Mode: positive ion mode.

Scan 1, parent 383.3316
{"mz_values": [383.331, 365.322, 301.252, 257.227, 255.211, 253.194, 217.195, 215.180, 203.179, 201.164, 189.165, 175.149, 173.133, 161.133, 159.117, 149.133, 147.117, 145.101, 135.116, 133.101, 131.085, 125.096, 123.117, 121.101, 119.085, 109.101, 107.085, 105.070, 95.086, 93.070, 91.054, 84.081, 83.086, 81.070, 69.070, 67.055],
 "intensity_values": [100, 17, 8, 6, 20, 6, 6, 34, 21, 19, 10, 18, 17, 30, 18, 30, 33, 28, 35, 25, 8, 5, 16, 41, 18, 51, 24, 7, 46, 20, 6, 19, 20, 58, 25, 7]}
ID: Neutral losses: H2O to 365.322. Fragments with one fitting formula: 173.133 C13H17+, 161.133 C12H17+, 159.117 C12H15+, 149.133 C11H17+, 147.117 C11H15+, 145.101 C11H13+, 135.116 C10H15+, 133.101 C10H13+, 131.085 C10H11+, 125.096 C8H13O+, 123.117 C9H15+, 121.101 C9H13+, 119.085 C9H11+, 109.101 C8H13+, 107.085 C8H11+, 105.070 C8H9+, 95.086 C7H11+, 93.070 C7H9+, 91.054 C7H7+, 84.081 C5H10N+, 83.086 C6H11+, 81.070 C6H9+, 69.070 C5H9+, 67.055 C5H7+. Elutes at 5.7 min.

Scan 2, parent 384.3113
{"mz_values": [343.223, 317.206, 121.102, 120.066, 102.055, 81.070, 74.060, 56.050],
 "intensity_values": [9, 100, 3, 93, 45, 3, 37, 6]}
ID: Composition C22H42NO4+; not identified further. Likely class: Carboxylic acids and derivatives. Elutes at 7.4 min.
Peak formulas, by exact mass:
- 120.066 C4H10NO3+
- 102.055 C4H8NO2+
- 74.060 C3H8NO+
- 56.050 C3H6N+

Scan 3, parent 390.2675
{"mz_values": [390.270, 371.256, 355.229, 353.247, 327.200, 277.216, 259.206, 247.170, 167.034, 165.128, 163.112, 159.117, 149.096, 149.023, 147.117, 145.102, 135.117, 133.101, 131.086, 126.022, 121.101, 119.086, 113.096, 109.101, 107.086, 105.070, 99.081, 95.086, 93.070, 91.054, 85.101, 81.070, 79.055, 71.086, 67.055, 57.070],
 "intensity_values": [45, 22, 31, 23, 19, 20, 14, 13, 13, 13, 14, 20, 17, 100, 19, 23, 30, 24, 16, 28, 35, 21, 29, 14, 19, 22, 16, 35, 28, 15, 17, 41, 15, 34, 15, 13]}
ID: Tentative formulas, best first: C20H40NO4S+ (score 0.86, explains 91%). If right, neutral C20H39NO4S, [M+H]+. Under C20H40NO4S+: peaks explained: 355.229 C20H35O3S+, 327.200 C18H31O3S+, 277.216 C18H29O2+, 259.206 C18H27O+, 165.128 C11H17O+, 163.112 C11H15O+, 159.117 C12H15+, 149.096 C10H13O+, 147.117 C11H15+, 145.102 C11H13+, 135.117 C10H15+, 133.101 C10H13+, 131.086 C10H11+, 126.022 C2H8NO3S+, 121.101 C9H13+, 119.086 C9H11+, 113.096 C7H13O+, 109.101 C8H13+, 107.086 C8H11+, 105.070 C8H9+, 99.081 C6H11O+, 95.086 C7H11+, 93.070 C7H9+, 91.054 C7H7+, 85.101 C6H13+, 81.070 C6H9+, 79.055 C6H7+, 71.086 C5H11+, 67.055 C5H7+, 57.070 C4H9+. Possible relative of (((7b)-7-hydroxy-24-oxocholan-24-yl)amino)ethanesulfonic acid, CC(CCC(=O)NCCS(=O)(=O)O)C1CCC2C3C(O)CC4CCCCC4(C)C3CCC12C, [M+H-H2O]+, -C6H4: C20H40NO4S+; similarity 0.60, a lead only. Elutes at 4.2 min.

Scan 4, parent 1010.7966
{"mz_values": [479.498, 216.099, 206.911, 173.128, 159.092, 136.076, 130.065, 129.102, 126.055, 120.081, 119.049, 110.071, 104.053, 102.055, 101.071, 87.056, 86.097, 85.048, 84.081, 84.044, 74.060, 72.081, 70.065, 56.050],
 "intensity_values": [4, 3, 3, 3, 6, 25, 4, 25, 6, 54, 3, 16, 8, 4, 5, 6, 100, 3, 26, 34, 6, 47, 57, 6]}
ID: Fragments with one fitting formula: 159.092 C10H11N2+, 136.076 C8H10NO+, 129.102 C6H13N2O+, 126.055 C6H8NO2+, 120.081 C8H10N+, 110.071 C5H8N3+, 101.071 C4H9N2O+, 87.056 C3H7N2O+, 86.097 C5H12N+, 84.081 C5H10N+, 84.044 C4H6NO+, 74.060 C3H8NO+, 72.081 C4H10N+, 70.065 C4H8N+, 56.050 C3H6N+. Elutes at 5.2 min.

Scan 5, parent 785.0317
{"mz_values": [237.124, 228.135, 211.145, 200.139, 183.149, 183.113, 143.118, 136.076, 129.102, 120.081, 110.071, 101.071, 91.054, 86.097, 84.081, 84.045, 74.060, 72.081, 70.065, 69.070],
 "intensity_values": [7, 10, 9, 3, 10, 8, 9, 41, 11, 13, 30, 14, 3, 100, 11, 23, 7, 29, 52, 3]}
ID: Fragments with one fitting formula: 143.118 C7H15N2O+, 136.076 C8H10NO+, 129.102 C6H13N2O+, 120.081 C8H10N+, 110.071 C5H8N3+, 101.071 C4H9N2O+, 86.097 C5H12N+, 84.081 C5H10N+, 84.045 C4H6NO+, 74.060 C3H8NO+, 72.081 C4H10N+, 70.065 C4H8N+. Elutes at 4.3 min.

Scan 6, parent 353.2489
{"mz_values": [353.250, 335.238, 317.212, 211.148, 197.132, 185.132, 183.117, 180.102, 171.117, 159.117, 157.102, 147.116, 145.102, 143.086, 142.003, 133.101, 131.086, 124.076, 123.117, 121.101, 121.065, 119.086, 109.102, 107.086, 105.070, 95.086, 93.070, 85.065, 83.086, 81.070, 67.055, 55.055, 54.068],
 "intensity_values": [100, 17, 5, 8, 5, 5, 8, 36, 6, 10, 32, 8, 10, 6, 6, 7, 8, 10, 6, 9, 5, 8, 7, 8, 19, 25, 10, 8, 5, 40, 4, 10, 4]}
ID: Tentative composition C24H33O2+. Possibly formed in the source. Elutes at 4.2 min.
Peak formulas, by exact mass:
- 353.250 C24H33O2+ precursor
- 335.238 C24H31O+ (H2O lost)
- 211.148 C16H19+
- 197.132 C15H17+
- 185.132 C14H17+
- 183.117 C14H15+
- 171.117 C13H15+
- 159.117 C12H15+
- 157.102 C12H13+
- 147.116 C11H15+
- 145.102 C11H13+
- 143.086 C11H11+
- 133.101 C10H13+
- 131.086 C10H11+
- 123.117 C9H15+
- 121.101 C9H13+
- 121.065 C8H9O+
- 119.086 C9H11+
- 109.102 C8H13+
- 107.086 C8H11+
- 105.070 C8H9+
- 95.086 C7H11+
- 93.070 C7H9+
- 85.065 C5H9O+
- 83.086 C6H11+
- 81.070 C6H9+
- 67.055 C5H7+
- 55.055 C4H7+

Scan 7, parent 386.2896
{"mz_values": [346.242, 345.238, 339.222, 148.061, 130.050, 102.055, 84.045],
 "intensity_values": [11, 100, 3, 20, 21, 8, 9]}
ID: Composition C21H40NO5+; not identified further. Some main peaks are unassigned, so the spectrum may be mixed. Elutes at 6.9 min.

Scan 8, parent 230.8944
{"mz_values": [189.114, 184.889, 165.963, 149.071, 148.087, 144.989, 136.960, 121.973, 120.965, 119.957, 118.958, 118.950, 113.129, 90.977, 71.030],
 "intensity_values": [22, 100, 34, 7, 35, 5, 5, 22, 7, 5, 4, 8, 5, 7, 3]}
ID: Reads as inorganic or metal-containing ion. This scan alone may not settle the call. Elutes at 9.2 min.

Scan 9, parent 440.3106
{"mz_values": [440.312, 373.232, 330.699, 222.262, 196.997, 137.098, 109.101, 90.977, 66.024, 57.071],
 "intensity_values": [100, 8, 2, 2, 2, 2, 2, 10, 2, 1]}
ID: Fragments with one fitting formula: 109.101 C8H13+, 57.071 C4H9+. Elutes at 8.3 min.

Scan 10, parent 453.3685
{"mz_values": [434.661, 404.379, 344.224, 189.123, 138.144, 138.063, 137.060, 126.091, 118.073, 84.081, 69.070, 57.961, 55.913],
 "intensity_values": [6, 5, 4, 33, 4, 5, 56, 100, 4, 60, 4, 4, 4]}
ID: C26H49N2O4+; most likely C26H48N2O4 as [M+H]+. No structure assigned. Likely class: Carboxylic acids and derivatives. Elutes at 7.2 min.
Peak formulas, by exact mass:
- 189.123 C8H17N2O3+
- 137.060 C8H9O2+
- 126.091 C7H12NO+
- 84.081 C5H10N+
- 69.070 C5H9+

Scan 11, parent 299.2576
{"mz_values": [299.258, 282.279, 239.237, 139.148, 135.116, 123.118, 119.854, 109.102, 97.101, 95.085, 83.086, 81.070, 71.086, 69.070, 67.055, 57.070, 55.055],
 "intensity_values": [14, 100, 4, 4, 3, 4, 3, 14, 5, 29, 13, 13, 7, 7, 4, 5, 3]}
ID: Composition C18H35O3+; not identified further. This scan alone may not settle the call. Some main peaks are unassigned, so the spectrum may be mixed. Elutes at 6.1 min.

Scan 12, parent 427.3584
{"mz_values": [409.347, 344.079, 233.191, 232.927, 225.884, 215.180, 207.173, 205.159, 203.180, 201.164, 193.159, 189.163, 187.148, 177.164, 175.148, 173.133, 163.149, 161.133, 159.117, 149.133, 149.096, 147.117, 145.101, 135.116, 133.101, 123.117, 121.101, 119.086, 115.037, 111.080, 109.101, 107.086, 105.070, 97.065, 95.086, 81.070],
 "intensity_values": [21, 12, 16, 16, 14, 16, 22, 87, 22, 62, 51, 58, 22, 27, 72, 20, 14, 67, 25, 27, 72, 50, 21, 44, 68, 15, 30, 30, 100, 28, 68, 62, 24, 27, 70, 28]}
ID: Composition C29H47O2+; not identified further. Likely class: Prenol lipids. Elutes at 6.4 min.
Peak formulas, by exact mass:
- 409.347 C29H45O+ (H2O lost)
- 233.191 C16H25O+
- 215.180 C16H23+
- 205.159 C14H21O+
- 203.180 C15H23+
- 201.164 C15H21+
- 193.159 C13H21O+
- 189.163 C14H21+
- 187.148 C14H19+
- 177.164 C13H21+
- 175.148 C13H19+
- 173.133 C13H17+
- 163.149 C12H19+
- 161.133 C12H17+
- 159.117 C12H15+
- 149.133 C11H17+
- 149.096 C10H13O+
- 147.117 C11H15+
- 145.101 C11H13+
- 135.116 C10H15+
- 133.101 C10H13+
- 123.117 C9H15+
- 121.101 C9H13+
- 119.086 C9H11+
- 111.080 C7H11O+
- 109.101 C8H13+
- 107.086 C8H11+
- 105.070 C8H9+
- 97.065 C6H9O+
- 95.086 C7H11+
- 81.070 C6H9+
